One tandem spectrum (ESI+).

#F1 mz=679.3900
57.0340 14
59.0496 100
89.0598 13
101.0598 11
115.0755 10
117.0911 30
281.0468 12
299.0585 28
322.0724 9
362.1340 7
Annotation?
Small ions: 117.0911 C6H13O2+, 115.0755 C6H11O2+, 101.0598 C5H9O2+, 89.0598 C4H9O2+, 59.0496 C3H7O+, 57.0340 C3H5O+. RT = 553 s

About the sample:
Organism or sample type: Mus musculus
Instrument: Q Exactive
Treatment: control (no sleep deprivation)
Material: serum
Method: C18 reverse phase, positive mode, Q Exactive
Health: healthy
Strain: C57BL/6N
Extract: methanol-water (4:1)
Data set: ONR Primary - plasma
Repository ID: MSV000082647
